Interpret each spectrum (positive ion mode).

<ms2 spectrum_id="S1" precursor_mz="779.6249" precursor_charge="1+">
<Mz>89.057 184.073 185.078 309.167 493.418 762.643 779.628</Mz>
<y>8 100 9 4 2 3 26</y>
<label>"" "C5H15NO4P+" "" "" "" "" "precursor"</label>
</ms2>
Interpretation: Ion formula probably C42H88N2O8P+. It comes off at 5.6 min.

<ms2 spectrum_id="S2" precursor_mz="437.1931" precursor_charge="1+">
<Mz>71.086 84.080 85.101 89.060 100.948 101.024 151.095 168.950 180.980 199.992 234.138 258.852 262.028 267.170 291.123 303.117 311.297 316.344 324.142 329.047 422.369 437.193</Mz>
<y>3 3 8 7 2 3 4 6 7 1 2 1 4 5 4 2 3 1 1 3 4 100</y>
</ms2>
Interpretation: Low-mass fragments fit 101.024 C4H5O3+, 89.060 C4H9O2+, 85.101 C6H13+, 84.080 C5H10N+, 71.086 C5H11+. Commonly read as 89.060 (polyethylene glycol unit), 84.080 (lysine or pipecolate immonium), though other structures fit. It comes off at 5.6 min.

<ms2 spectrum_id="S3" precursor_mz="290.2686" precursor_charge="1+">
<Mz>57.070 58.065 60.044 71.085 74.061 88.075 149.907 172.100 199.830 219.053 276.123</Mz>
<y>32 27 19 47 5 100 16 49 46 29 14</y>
<label>"C4H9+" "C3H8N+" "C2H6NO+" "C5H11+" "" "C4H10NO+" "" "" "" "" ""</label>
</ms2>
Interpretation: Ion formula probably C16H36NO3+. It comes off at 5.6 min.

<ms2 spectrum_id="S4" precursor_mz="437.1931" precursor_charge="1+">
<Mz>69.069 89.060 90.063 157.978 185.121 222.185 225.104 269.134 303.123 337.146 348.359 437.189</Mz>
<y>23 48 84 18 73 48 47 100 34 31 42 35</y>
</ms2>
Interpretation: Ion formula probably C24H30NaO6+. This scan alone may not settle the call. It comes off at 5.6 min.

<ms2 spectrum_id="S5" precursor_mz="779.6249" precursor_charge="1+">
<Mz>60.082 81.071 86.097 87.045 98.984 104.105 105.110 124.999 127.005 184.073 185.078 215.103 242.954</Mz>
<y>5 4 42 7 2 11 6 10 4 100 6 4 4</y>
<label>"C3H10N+" "" "C5H12N+" "" "" "" "" "C2H6O4P+" "" "C5H15NO4P+" "" "" ""</label>
</ms2>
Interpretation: Ion C42H88N2O8P+, likely [M+NH4]+ of C42H84NO8P; structure open. Likely class: Glycerophospholipids. This scan alone may not settle the call. It comes off at 5.6 min.

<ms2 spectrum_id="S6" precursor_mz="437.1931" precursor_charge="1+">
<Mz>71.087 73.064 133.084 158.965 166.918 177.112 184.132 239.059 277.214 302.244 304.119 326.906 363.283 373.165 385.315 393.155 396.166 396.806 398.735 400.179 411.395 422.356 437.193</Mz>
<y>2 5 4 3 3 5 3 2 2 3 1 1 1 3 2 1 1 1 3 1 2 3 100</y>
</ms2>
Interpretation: Ion formula probably C24H30NaO6+. This scan alone may not settle the call. It comes off at 5.7 min.

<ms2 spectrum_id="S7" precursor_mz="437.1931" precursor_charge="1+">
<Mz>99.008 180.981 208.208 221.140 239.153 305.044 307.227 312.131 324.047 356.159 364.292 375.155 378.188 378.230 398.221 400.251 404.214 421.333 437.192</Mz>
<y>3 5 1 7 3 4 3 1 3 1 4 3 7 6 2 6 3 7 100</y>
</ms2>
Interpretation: Ion formula probably C24H30NaO6+. This scan alone may not settle the call. It comes off at 5.7 min.

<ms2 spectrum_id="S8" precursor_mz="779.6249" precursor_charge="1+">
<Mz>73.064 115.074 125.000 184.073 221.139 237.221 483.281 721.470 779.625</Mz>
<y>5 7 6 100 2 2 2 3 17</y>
<label>"C4H9O+" "C6H11O2+" "C2H6O4P+" "C5H15NO4P+" "" "" "" "" "precursor"</label>
</ms2>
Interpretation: Ion C42H88N2O8P+, likely [M+NH4]+ of C42H84NO8P; structure open. Likely class: Glycerophospholipids. This scan alone may not settle the call. It comes off at 5.7 min.

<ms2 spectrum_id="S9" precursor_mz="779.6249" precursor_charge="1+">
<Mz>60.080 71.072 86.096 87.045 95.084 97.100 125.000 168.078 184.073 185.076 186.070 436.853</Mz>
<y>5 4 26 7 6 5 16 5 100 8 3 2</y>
<label>"C3H10N+" "" "C5H12N+" "" "" "" "C2H6O4P+" "C5H15NO3P+" "C5H15NO4P+" "" "" ""</label>
</ms2>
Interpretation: Ion formula probably C42H88N2O8P+. This scan alone may not settle the call. It comes off at 5.7 min.

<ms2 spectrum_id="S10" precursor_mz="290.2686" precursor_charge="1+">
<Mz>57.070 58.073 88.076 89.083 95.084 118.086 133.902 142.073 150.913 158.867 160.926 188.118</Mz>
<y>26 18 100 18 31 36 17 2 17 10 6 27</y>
<label>"C4H9+" "" "C4H10NO+" "" "" "C5H12NO2+" "" "" "" "" "" ""</label>
</ms2>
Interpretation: Ion C16H36NO3+, likely [M+H]+ of C16H35NO3; structure open. It comes off at 5.7 min.
Structure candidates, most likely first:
- hydroxyhexadecanoate, CCCCCCCCCCCCCCC(O)C(=O)O as [M+NH4]+ (0.17)
- hexadecaneperoxoic acid, CCCCCCCCCCCCCCCC(=O)OO as [M+NH4]+ (0.05)
- 3-[2-hydroxydodecyl(methyl)amino]propane-1,2-diol, CCCCCCCCCCC(O)CN(C)CC(O)CO as [M+H]+ (0.05)
- none of these (0.73)

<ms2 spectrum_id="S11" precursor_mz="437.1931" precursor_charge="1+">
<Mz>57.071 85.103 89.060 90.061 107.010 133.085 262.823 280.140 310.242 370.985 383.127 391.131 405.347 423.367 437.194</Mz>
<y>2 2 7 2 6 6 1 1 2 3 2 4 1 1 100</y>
<label>"C4H9+" "" "" "" "C4H4NaO2+" "" "" "" "" "" "" "" "" "" "precursor"</label>
</ms2>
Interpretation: Ion formula probably C24H30NaO6+. This scan alone may not settle the call. It comes off at 5.7 min.
Structure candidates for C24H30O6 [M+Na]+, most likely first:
- Eplerenone, COC(=O)C1CC2=CC(=O)CCC2(C)C23OC2CC2(C)C(CCC24CCC(=O)O4)C13 (0.20)
- none of these (0.80)

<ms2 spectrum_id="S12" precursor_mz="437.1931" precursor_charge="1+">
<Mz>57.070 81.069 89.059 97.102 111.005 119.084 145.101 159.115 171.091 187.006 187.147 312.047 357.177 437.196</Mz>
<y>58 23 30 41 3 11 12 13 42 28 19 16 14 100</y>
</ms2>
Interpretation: Low-mass fragments fit 171.091 C11H11N2+, 145.101 C11H13+, 89.059 C4H9O2+, 81.069 C6H9+, 57.070 C4H9+. Commonly read as 89.059 (polyethylene glycol unit), though other structures fit. It comes off at 5.7 min.

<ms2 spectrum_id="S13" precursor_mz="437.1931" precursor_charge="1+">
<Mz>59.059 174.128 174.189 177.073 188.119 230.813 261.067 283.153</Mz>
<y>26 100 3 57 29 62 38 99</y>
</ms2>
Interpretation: Ion formula probably C24H30NaO6+. This scan alone may not settle the call. Some main peaks are unassigned, so the spectrum may be mixed. It comes off at 5.7 min.

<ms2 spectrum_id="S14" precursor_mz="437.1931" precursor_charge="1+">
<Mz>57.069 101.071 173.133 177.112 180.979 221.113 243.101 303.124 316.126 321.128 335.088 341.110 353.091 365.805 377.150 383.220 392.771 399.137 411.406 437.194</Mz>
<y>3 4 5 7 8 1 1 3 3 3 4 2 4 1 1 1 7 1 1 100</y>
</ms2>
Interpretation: Ion formula probably C24H30NaO6+. This scan alone may not settle the call. It comes off at 5.7 min.

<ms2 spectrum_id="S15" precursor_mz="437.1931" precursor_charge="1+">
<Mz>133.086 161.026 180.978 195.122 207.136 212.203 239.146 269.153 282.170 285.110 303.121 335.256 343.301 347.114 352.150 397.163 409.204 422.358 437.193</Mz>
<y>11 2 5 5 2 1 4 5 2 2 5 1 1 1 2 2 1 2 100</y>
<label>"" "" "" "C8H19O5+" "C11H20NaO2+" "" "" "C18H21O2+" "" "C15H18NaO4+" "" "" "" "" "" "" "" "" "precursor"</label>
</ms2>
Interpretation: Ion formula probably C24H30NaO6+. This scan alone may not settle the call. It comes off at 5.7 min.
Structure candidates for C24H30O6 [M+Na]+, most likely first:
- Eplerenone, COC(=O)C1CC2=CC(=O)CCC2(C)C23OC2CC2(C)C(CCC24CCC(=O)O4)C13 (0.34)
- none of these (0.66)

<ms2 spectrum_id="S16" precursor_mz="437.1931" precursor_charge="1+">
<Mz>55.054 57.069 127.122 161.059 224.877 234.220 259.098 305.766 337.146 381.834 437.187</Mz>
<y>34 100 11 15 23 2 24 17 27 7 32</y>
<label>"C4H7+" "C4H9+" "" "C10H9O2+" "" "" "C15H15O4+" "" "" "" ""</label>
</ms2>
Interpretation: [M+Na]+ of C24H30O6, probably Eplerenone, COC(=O)C1CC2=CC(=O)CCC2(C)C23OC2CC2(C)C(CCC24CCC(=O)O4)C13. Likely class: Steroids and steroid derivatives. This scan alone may not settle the call. It comes off at 5.7 min.
Structure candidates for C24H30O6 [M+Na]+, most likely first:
- Eplerenone, COC(=O)C1CC2=CC(=O)CCC2(C)C23OC2CC2(C)C(CCC24CCC(=O)O4)C13 (0.79)
- none of these (0.21)

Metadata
Organism: Tunicata
Mass spectrometer: 6545 Q-TOF LC/MS
Preparation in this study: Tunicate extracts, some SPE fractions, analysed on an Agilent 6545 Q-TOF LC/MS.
This injection: material: tunicate; method: Agilent 6545 Q-TOF LC/MS
Project: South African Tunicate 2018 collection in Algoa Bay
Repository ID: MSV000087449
